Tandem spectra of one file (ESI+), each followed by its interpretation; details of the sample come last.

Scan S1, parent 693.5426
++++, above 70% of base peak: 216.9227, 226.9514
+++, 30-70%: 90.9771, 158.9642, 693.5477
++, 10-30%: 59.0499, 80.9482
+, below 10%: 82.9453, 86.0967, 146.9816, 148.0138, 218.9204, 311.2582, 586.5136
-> Likely inorganic or metal-containing ion. tR 71.7 min.

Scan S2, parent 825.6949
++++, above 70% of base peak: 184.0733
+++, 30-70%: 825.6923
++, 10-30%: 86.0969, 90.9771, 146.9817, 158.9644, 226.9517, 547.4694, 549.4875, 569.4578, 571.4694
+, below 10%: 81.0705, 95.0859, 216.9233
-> Small ions: 95.0859 C7H11+, 86.0969 C5H12N+, 81.0705 C6H9+. No formula scored well. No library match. tR 71.7 min.

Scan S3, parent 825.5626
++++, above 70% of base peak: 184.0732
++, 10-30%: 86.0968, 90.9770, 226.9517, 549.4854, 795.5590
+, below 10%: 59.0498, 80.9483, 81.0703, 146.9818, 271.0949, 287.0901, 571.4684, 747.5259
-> Small ions: 86.0968 C5H12N+, 81.0703 C6H9+, 59.0498 C3H7O+. No formula scored well. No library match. tR 71.6 min.

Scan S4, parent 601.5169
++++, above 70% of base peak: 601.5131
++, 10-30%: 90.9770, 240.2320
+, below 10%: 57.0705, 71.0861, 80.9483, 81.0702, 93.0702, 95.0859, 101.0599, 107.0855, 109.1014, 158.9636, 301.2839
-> Small ions: 109.1014 C8H13+, 107.0855 C8H11+, 101.0599 C5H9O2+, 95.0859 C7H11+, 93.0702 C7H9+, 81.0702 C6H9+, 71.0861 C5H11+, 57.0705 C4H9+. No formula scored well. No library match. tR 71.8 min.

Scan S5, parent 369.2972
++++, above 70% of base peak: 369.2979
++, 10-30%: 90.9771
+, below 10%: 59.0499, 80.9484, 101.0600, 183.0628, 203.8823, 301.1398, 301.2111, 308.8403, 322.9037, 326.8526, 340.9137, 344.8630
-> Small ions: 101.0600 C5H9O2+. No formula scored well. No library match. tR 71.6 min.

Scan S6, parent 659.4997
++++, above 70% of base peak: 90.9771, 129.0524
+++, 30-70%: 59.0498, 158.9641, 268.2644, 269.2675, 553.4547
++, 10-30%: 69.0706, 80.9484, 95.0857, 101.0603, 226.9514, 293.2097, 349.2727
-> Ion formula probably C39H72KO5+. This ion alone may not settle the call. Much of the strong signal is not assigned to this ion. tR 71.8 min.

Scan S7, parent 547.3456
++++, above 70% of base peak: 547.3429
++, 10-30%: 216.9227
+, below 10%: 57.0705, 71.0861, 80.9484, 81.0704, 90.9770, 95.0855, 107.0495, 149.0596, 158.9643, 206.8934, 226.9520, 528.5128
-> Small ions: 107.0495 C7H7O+, 81.0704 C6H9+, 71.0861 C5H11+, 57.0705 C4H9+. No formula scored well. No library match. tR 71.7 min.

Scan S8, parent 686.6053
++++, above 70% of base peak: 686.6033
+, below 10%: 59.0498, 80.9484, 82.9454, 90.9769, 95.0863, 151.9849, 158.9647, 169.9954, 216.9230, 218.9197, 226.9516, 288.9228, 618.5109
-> Likely inorganic or metal-containing ion. tR 71.6 min.

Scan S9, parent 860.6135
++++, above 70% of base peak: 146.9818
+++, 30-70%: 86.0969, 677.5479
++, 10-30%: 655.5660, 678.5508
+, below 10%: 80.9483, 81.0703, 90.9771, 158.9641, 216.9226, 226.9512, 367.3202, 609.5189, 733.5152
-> Ion formula probably C48H88NNaO8P+. tR 71.7 min.
Peak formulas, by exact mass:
81.0703 = C6H9+
86.0969 = C5H12N+
146.9818 = C2H5NaO4P+
733.5152 = C41H75NaO7P+

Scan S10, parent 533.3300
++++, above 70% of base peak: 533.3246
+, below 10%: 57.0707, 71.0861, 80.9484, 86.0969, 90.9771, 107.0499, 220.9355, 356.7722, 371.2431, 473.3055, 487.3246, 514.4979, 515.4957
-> Small ions: 107.0499 C7H7O+, 86.0969 C5H12N+, 71.0861 C5H11+. No formula scored well. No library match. tR 71.7 min.

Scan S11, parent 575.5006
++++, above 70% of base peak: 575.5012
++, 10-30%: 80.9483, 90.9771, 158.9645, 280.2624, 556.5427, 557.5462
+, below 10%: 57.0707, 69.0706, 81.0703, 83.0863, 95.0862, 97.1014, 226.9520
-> Small ions: 97.1014 C7H13+, 95.0862 C7H11+, 83.0863 C6H11+, 81.0703 C6H9+, 69.0706 C5H9+. No formula scored well. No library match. tR 71.6 min.

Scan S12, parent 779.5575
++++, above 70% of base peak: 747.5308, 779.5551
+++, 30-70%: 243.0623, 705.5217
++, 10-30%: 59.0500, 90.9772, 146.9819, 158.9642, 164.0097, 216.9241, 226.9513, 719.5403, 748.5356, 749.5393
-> Losses from the precursor: C2H4O2 to 719.5403. No formula scored well. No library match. tR 71.8 min.

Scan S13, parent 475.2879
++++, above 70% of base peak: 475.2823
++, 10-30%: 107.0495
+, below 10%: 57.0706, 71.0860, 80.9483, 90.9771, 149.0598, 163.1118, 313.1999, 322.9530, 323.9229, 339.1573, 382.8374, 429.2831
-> Losses from the precursor: CH2O2 to 429.2831. Small ions: 163.1118 C11H15O+, 107.0495 C7H7O+, 71.0860 C5H11+. Candidate ion formulas, none certain: C28H43O4S+ (score 0.31, explains 48%). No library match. tR 71.8 min.

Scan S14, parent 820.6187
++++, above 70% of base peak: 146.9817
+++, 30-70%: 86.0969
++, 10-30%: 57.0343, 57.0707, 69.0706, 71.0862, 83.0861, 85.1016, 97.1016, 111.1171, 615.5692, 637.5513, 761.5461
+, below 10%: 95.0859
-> Tentatively the lipid PC O-38:3 (C46H88NO7P, [M+Na]+). tR 71.6 min.
Peak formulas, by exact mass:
57.0343 = C3H5O+
57.0707 = C4H9+
69.0706 = C5H9+
71.0862 = C5H11+
83.0861 = C6H11+
85.1016 = C6H13+
86.0969 = C5H12N+
95.0859 = C7H11+
97.1016 = C7H13+
111.1171 = C8H15+
146.9817 = C2H5NaO4P+
615.5692 = C39H76NaO3+
761.5461 = C43H79NaO7P+ (C3H9N lost)

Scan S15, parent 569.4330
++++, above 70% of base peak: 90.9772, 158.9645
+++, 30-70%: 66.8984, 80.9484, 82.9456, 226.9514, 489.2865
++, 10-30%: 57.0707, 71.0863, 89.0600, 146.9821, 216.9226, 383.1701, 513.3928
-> Ion formula probably C35H62KO3+. This ion alone may not settle the call. Much of the strong signal is not assigned to this ion. tR 71.8 min.

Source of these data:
Species: Bathymodiolus puteoserpentis
MS platform: Q Exactive
Preparation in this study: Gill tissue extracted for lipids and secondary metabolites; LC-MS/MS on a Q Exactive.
This injection: material: gill tissue
Project: Bathymodiolus comp
Repository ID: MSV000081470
